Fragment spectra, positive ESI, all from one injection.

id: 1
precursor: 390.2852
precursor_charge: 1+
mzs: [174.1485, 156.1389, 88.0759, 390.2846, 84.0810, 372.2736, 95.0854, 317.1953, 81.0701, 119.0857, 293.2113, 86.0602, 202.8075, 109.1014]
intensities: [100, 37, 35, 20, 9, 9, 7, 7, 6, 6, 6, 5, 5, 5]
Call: Best ion formula, uncertain: C20H40NO6+. Another ion of the same compound would help confirm this. (p = 0.54). RT = 214 s.
Peak assignments: 81.0701: C6H9+; 95.0854: C7H11+; 109.1014: C8H13+; 119.0857: C9H11+; 156.1389: C9H18NO+; 174.1485: C9H20NO2+; 293.2113: C18H29O3+; 317.1953: C16H29O6+; 372.2736: C20H38NO5+; 390.2846: precursor

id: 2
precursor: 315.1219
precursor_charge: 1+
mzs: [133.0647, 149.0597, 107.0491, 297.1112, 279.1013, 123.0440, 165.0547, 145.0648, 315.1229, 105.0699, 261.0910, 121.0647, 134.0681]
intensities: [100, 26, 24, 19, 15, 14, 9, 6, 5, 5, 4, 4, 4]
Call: [M+H]+ of C18H18O5; a weak lead is 6-Hydroxyenterolactone, O=C1OCC(Cc2cccc(O)c2)C1Cc1cc(O)ccc1O or something close to it. Class: Furanoid lignans. (p = 0.52). RT = 215 s.
Candidates for C18H18O5 [M+H]+, with the chance of each: 5-Hydroxyenterolactone, O=C1OCC(Cc2cccc(O)c2)C1Cc1cc(O)cc(O)c1 (0.26); 4'-Hydroxyenterolactone, O=C1OCC(Cc2ccc(O)c(O)c2)C1Cc1cccc(O)c1 (0.10); 4-Hydroxyenterolactone, O=C1OCC(Cc2cccc(O)c2)C1Cc1ccc(O)c(O)c1 (0.08); 6'-Hydroxyenterolactone, O=C1OCC(Cc2cc(O)ccc2O)C1Cc1cccc(O)c1 (0.04); 6-Hydroxyenterolactone, O=C1OCC(Cc2cccc(O)c2)C1Cc1cc(O)ccc1O (0.04); none of these (0.48)
Peak assignments: 105.0699: C8H9+; 107.0491: C7H7O+; 123.0440: C7H7O2+; 133.0647: C9H9O+; 145.0648: C10H9O+; 149.0597: C9H9O2+; 165.0547: C9H9O3+; 261.0910: C18H13O2+; 279.1013: C18H15O3+; 297.1112: C18H17O4+; 315.1229: precursor

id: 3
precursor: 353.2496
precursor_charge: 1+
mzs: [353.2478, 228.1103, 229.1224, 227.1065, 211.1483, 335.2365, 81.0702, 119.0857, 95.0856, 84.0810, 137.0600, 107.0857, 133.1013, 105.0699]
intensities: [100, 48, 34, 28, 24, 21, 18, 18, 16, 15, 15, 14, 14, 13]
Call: Low-mass fragments fit 137.0600 C8H9O2+, 133.1013 C10H13+, 119.0857 C9H11+, 107.0857 C8H11+, 105.0699 C8H9+, 95.0856 C7H11+, 84.0810 C5H10N+, 81.0702 C6H9+. Commonly read as 84.0810 (lysine or pipecolate immonium), though other structures fit. RT = 215 s

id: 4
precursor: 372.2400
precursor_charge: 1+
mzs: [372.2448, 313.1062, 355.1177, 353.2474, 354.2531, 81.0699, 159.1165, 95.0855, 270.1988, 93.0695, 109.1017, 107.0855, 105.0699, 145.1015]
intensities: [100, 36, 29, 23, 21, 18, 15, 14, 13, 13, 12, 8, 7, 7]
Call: Low-mass fragments fit 159.1165 C12H15+, 145.1015 C11H13+, 109.1017 C8H13+, 107.0855 C8H11+, 105.0699 C8H9+, 95.0855 C7H11+, 93.0695 C7H9+, 81.0699 C6H9+. RT = 215 s

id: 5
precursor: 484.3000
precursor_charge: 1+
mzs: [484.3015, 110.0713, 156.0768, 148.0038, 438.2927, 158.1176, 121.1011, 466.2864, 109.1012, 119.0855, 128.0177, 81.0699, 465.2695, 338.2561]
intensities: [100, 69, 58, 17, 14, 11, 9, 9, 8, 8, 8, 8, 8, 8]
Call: Best ion formula, uncertain: C24H42N3O7+. This scan alone may not settle the call. (p = 0.67). RT = 216 s.
Peak assignments: 81.0699: C6H9+; 109.1012: C8H13+; 110.0713: C5H8N3+; 119.0855: C9H11+; 121.1011: C9H13+; 156.0768: C6H10N3O2+; 158.1176: C8H16NO2+; 338.2561: C19H34N2O3+•; 484.3015: precursor

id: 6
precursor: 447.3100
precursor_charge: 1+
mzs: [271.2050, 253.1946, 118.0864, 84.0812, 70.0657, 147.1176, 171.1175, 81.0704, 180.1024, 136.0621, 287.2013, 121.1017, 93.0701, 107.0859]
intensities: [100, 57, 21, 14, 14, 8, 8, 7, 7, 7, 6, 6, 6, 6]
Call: Low-mass fragments fit 121.1017 C9H13+, 118.0864 C5H12NO2+, 107.0859 C8H11+, 93.0701 C7H9+, 84.0812 C5H10N+, 81.0704 C6H9+, 70.0657 C4H8N+. RT = 217 s

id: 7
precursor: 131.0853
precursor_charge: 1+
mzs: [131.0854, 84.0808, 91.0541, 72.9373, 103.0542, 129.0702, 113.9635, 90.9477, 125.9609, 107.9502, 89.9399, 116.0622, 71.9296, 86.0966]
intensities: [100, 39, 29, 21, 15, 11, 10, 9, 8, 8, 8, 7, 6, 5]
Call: Neutral losses: C2H4 to 103.0542. Low-mass fragments fit 129.0702 C10H9+, 103.0542 C8H7+, 91.0541 C7H7+. Commonly read as 91.0541 (benzyl or tropylium), though other structures fit. RT = 217 s

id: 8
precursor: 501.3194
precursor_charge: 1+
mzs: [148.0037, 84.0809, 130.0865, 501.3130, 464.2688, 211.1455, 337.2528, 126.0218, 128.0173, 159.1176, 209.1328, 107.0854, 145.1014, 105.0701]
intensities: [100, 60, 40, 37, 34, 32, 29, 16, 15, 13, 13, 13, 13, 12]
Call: Low-mass fragments fit 145.1014 C11H13+, 130.0865 C6H12NO2+, 107.0854 C8H11+, 105.0701 C8H9+, 84.0809 C5H10N+. Commonly read as 84.0809 (lysine or pipecolate immonium), though other structures fit. RT = 217 s

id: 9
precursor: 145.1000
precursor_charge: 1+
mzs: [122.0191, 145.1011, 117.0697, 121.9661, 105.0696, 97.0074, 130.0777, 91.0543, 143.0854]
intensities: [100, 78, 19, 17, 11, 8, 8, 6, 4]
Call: Neutral losses: C2H4 to 117.0697. Low-mass fragments fit 117.0697 C9H9+, 105.0696 C8H9+, 91.0543 C7H7+. RT = 217 s

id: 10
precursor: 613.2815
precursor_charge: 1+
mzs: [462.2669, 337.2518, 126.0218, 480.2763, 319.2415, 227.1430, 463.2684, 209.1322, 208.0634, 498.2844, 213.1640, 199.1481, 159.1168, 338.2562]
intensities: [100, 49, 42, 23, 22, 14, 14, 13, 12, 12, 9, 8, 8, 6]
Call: Ion formula C26H49N2O10S2+; adduct and structure open. Class: Steroids and steroid derivatives. (p = 0.99). RT = 217 s.
Peak assignments: 126.0218: C2H8NO3S+; 159.1168: C12H15+; 199.1481: C15H19+; 208.0634: C7H14NO4S+; 213.1640: C16H21+; 227.1430: C16H19O+

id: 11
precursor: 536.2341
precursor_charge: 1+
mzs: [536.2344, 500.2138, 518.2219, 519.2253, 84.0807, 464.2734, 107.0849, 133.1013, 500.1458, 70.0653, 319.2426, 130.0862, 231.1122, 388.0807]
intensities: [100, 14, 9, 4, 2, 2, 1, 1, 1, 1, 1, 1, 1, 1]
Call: Best ion formula, uncertain: C24H34N5O9+. (p = 0.66). RT = 218 s.
Candidates for C24H33N5O9 [M+H]+, with the chance of each: Cc1cc2nc3c(=O)n(CCCCCCC(=O)O)c(=O)[nH]c3nc2cc1NCC(O)C(O)C(O)C(O)CO (0.06); Cc1cc2nc3c(=O)[nH]c(=O)nc-3n(CCCCCCC(=O)O)c2cc1NCC(O)C(O)C(O)C(O)CO (0.05); none of these (0.89)
Peak assignments: 70.0653: C4H8N+; 84.0807: C5H10N+; 107.0849: C8H11+; 130.0862: C6H12NO2+; 133.1013: C10H13+; 231.1122: C13H15N2O2+; 500.2138: C24H30N5O7+; 536.2344: precursor

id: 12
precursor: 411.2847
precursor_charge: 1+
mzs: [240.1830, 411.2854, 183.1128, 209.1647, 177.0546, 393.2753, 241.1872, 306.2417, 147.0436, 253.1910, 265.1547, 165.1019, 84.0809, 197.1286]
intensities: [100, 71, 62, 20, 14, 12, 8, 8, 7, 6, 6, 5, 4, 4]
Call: Best ion formula, uncertain: C22H39N2O5+. This scan alone may not settle the call. (p = 0.70). RT = 218 s.
Peak assignments: 147.0436: C9H7O2+; 165.1019: C9H13N2O+; 177.0546: C10H9O3+; 183.1128: C9H15N2O2+; 209.1647: C12H21N2O+; 253.1910: C14H25N2O2+; 265.1547: C14H21N2O3+; 306.2417: C19H32NO2+; 393.2753: C22H37N2O4+; 411.2854: precursor

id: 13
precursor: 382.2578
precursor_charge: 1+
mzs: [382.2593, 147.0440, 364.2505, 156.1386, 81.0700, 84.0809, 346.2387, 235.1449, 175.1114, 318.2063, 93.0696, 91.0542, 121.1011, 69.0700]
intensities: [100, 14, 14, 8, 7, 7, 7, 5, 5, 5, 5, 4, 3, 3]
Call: Best ion formula, uncertain: C21H36NO5+. (p = 0.89). RT = 219 s.
Peak assignments: 69.0700: C5H9+; 81.0700: C6H9+; 84.0809: C5H10N+; 91.0542: C7H7+; 93.0696: C7H9+; 121.1011: C9H13+; 147.0440: C9H7O2+; 156.1386: C9H18NO+; 175.1114: C12H15O+; 318.2063: C19H28NO3+; 346.2387: C21H32NO3+; 382.2593: precursor

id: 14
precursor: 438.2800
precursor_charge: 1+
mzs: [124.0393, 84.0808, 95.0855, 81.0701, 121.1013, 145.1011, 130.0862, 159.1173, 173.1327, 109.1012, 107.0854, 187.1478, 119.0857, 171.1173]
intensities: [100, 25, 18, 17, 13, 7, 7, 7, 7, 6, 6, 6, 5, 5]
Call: Low-mass fragments fit 173.1327 C13H17+, 171.1173 C13H15+, 159.1173 C12H15+, 145.1011 C11H13+, 130.0862 C6H12NO2+, 124.0393 C6H6NO2+, 121.1013 C9H13+, 119.0857 C9H11+, 109.1012 C8H13+, 107.0854 C8H11+, 95.0855 C7H11+, 84.0808 C5H10N+, 81.0701 C6H9+. Commonly read as 84.0808 (lysine or pipecolate immonium), though other structures fit. RT = 221 s

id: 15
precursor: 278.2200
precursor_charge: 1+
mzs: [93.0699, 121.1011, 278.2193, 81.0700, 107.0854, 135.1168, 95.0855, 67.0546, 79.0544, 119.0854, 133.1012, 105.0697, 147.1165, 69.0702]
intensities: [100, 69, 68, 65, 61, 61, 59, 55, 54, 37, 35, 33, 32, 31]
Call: Low-mass fragments fit 95.0855 C7H11+, 81.0700 C6H9+, 69.0702 C5H9+, 67.0546 C5H7+. RT = 221 s

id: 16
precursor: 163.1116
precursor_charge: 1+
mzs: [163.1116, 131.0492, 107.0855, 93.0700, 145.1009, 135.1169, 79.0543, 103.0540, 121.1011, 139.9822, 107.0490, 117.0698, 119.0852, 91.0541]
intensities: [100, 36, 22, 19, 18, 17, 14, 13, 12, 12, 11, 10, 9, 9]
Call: Ion formula C11H15O+; adduct and structure open. (p = 1.00). RT = 222 s.
Peak assignments: 79.0543: C6H7+; 91.0541: C7H7+; 93.0700: C7H9+; 103.0540: C8H7+; 107.0490: C7H7O+; 107.0855: C8H11+; 117.0698: C9H9+; 119.0852: C9H11+; 121.1011: C9H13+; 135.1169: C10H15+; 145.1009: C11H13+; 163.1116: precursor

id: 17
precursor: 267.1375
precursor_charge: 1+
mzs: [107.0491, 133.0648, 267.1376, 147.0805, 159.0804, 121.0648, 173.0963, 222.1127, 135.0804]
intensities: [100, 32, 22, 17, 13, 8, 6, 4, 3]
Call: Likely formula C18H18O2 ([M+H]+, ion C18H19O2+). (p = 0.78). RT = 222 s.
Candidates for C18H18O2 [M+H]+, with the chance of each: 4b,5,6,10b,11,12-hexahydrochrysene-2,8-diol, Oc1ccc2c(c1)CCC1c3ccc(O)cc3CCC21 (0.08); Oc1ccc2c(c1)CCC1(C2)Cc2ccc(O)cc2C1 (0.05); Oc1ccc2c(c1)CC1(CC2)Cc2ccc(O)cc2C1 (0.04); none of these (0.83)
Peak assignments: 107.0491: C7H7O+; 121.0648: C8H9O+; 133.0648: C9H9O+; 147.0805: C10H11O+; 159.0804: C11H11O+; 173.0963: C12H13O+; 267.1376: precursor

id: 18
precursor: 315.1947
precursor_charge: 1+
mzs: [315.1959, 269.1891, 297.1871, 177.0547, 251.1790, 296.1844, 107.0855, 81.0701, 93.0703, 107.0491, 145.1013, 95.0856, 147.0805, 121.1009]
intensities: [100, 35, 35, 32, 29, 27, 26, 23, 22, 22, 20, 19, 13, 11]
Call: Neutral losses: CH2O2 to 269.1891, CH2O2 + H2O to 251.1790. Low-mass fragments fit 145.1013 C11H13+, 121.1009 C9H13+, 107.0855 C8H11+, 107.0491 C7H7O+, 95.0856 C7H11+, 93.0703 C7H9+, 81.0701 C6H9+. RT = 222 s

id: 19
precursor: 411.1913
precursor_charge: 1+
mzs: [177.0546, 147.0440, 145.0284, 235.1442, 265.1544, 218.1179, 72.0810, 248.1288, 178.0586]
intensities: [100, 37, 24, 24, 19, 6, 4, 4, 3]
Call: [M+H]+ of C23H26N2O5, probably COc1cc(C=CC(=O)NCCCCNC(=O)C=Cc2ccc(O)cc2)ccc1O. Class: Cinnamic acids and derivatives. (p = 0.71). RT = 223 s.
Candidates for C23H26N2O5 [M+H]+, with the chance of each: COc1cc(C=CC(=O)NCCCCNC(=O)C=Cc2ccc(O)cc2)ccc1O (0.71); Coumaroyl feruloylputrescine, COc1cc(C=CC(=O)N(CCCCN)C(=O)C=Cc2ccc(O)cc2)ccc1O (0.04); none of these (0.25)
Peak assignments: 72.0810: C4H10N+; 145.0284: C9H5O2+; 147.0440: C9H7O2+ coumaroyl acylium; 177.0546: C10H9O3+ feruloyl acylium; 218.1179: C13H16NO2+ (*CCCCNC(=O)C=Cc1ccc(O)cc1); 235.1442: C13H19N2O2+ (*NCCCCNC(=O)C=Cc1ccc(O)cc1); 265.1544: C14H21N2O3+

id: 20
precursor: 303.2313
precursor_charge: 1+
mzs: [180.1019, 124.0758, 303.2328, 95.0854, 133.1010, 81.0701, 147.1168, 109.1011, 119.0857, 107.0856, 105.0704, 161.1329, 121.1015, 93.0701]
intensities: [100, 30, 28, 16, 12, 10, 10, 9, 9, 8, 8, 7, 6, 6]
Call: Best ion formula, uncertain: C20H31O2+. This scan alone may not settle the call. Some main peaks are unassigned, so the spectrum may be mixed. RT = 223 s

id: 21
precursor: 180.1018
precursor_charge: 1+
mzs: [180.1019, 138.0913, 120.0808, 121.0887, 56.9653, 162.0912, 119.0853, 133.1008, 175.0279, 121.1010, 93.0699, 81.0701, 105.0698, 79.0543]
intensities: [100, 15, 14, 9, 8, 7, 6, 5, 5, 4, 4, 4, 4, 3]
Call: Ion formula C10H14NO2+; adduct and structure open. This scan alone may not settle the call. (p = 0.97). RT = 223 s.
Peak assignments: 79.0543: C6H7+; 81.0701: C6H9+; 93.0699: C7H9+; 105.0698: C8H9+; 119.0853: C9H11+; 120.0808: C8H10N+; 121.0887: C8H11N+•; 121.1010: C9H13+; 138.0913: C8H12NO+; 162.0912: C10H12NO+; 180.1019: precursor

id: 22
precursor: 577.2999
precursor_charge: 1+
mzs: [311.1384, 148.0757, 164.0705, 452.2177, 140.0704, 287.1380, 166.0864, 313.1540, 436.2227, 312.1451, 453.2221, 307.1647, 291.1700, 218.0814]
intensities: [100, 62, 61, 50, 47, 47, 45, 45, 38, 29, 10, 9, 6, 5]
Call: Best ion formula, uncertain: C32H41N4O6+. (p = 0.58). RT = 224 s.
Peak assignments: 140.0704: C7H10NO2+; 148.0757: C9H10NO+; 164.0705: C9H10NO2+; 166.0864: C9H12NO2+; 218.0814: C12H12NO3+; 287.1380: C16H19N2O3+; 291.1700: C16H23N2O3+; 307.1647: C16H23N2O4+; 311.1384: C18H19N2O3+; 312.1451: C15H22NO6+; 313.1540: C18H21N2O3+; 436.2227: C25H30N3O4+; 452.2177: C25H30N3O5+

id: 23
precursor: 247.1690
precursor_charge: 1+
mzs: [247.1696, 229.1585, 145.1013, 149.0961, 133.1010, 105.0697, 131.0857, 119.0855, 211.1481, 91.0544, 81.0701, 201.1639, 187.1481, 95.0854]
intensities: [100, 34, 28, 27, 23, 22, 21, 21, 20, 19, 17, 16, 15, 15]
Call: Neutral losses: H2O to 229.1585, 2 H2O to 211.1481, CH2O2 to 201.1639, C2H4O2 to 187.1481. Low-mass fragments fit 149.0961 C10H13O+, 145.1013 C11H13+, 133.1010 C10H13+, 131.0857 C10H11+, 119.0855 C9H11+, 105.0697 C8H9+, 95.0854 C7H11+, 91.0544 C7H7+, 81.0701 C6H9+. Commonly read as 91.0544 (benzyl or tropylium), though other structures fit. RT = 224 s

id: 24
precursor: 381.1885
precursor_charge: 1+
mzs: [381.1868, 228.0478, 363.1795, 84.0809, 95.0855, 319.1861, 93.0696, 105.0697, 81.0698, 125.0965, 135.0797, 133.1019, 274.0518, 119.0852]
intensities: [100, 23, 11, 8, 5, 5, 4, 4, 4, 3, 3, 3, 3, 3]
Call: Low-mass fragments fit 125.0965 C8H13O+, 119.0852 C9H11+, 105.0697 C8H9+, 95.0855 C7H11+, 93.0696 C7H9+, 84.0809 C5H10N+, 81.0698 C6H9+. Commonly read as 84.0809 (lysine or pipecolate immonium), though other structures fit. RT = 224 s

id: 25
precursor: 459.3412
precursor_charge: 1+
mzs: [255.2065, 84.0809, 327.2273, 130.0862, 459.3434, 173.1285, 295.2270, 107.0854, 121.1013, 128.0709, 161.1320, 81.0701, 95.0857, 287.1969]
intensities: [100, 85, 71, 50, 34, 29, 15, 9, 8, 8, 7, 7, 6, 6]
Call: Likely formula C24H46N2O6 ([M+H]+, ion C24H47N2O6+). Class: Carboxylic acids and derivatives. (p = 0.73). RT = 224 s.
Peak assignments: 81.0701: C6H9+; 84.0809: C5H10N+; 95.0857: C7H11+; 107.0854: C8H11+; 121.1013: C9H13+; 128.0709: C6H10NO2+; 130.0862: C6H12NO2+; 161.1320: C12H17+; 173.1285: C8H17N2O2+; 255.2065: C14H27N2O2+; 287.1969: C14H27N2O4+; 295.2270: C18H31O3+; 327.2273: C17H31N2O4+; 459.3434: precursor

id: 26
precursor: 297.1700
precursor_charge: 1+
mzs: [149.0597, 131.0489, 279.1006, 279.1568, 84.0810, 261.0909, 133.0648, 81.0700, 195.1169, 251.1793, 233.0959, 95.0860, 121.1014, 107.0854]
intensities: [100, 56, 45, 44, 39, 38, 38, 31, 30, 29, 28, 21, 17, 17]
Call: Low-mass fragments fit 121.1014 C9H13+, 107.0854 C8H11+, 95.0860 C7H11+, 84.0810 C5H10N+, 81.0700 C6H9+. Commonly read as 84.0810 (lysine or pipecolate immonium), though other structures fit. RT = 225 s

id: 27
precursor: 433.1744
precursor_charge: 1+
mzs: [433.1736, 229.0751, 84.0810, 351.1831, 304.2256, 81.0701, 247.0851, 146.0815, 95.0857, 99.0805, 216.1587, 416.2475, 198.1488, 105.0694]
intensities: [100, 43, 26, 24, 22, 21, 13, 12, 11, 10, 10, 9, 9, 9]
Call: [M+Na]+ of C23H26N2O5; best candidate, uncertain: COc1cc(C=CC(=O)NCCCCNC(=O)C=Cc2ccc(O)cc2)ccc1O. Another ion of the same compound would help confirm this. (p = 0.50). RT = 225 s.
Peak assignments: 81.0701: C6H9+; 84.0810: C5H10N+; 95.0857: C7H11+; 99.0805: C6H11O+; 105.0694: C8H9+; 146.0815: C6H12NO3+; 198.1488: C11H20NO2+; 229.0751: C16H9N2+; 433.1736: precursor

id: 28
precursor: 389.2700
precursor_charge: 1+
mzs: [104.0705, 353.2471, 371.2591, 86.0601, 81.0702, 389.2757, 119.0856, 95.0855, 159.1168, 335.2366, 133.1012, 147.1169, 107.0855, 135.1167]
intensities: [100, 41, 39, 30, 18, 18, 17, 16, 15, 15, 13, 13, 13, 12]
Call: Best ion formula, uncertain: C24H37O4+. (p = 0.74). RT = 226 s.
Peak assignments: 81.0702: C6H9+; 95.0855: C7H11+; 107.0855: C8H11+; 119.0856: C9H11+; 133.1012: C10H13+; 135.1167: C10H15+; 147.1169: C11H15+; 159.1168: C12H15+; 335.2366: C24H31O+; 353.2471: C24H33O2+; 371.2591: C24H35O3+

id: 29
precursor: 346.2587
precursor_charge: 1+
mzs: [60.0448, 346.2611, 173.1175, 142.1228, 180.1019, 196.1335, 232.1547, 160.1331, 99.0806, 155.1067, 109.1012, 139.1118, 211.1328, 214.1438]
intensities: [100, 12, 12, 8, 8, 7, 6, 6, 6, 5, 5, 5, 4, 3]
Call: Best ion formula, uncertain: C18H36NO5+. This scan alone may not settle the call. (p = 0.68). RT = 226 s.
Peak assignments: 60.0448: C2H6NO+; 99.0806: C6H11O+; 109.1012: C8H13+; 139.1118: C9H15O+; 142.1228: C8H16NO+; 155.1067: C9H15O2+; 160.1331: C8H18NO2+; 173.1175: C9H17O3+; 180.1019: C10H14NO2+; 232.1547: C11H22NO4+; 346.2611: precursor

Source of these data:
Sample origin: Mus musculus
Instrument: Q Exactive
Run details: strain: C57BL/6N; sleep: sleep deprivation; latitude and longitude as deposited: 42.06 N, 87.67 W; method: C18 reverse phase, positive mode, Q Exactive; treatment: MV; time: pre sleep deprivation; extract: methanol-water (1:1); material: stool
Project: ONR Primary - Stool
Accession: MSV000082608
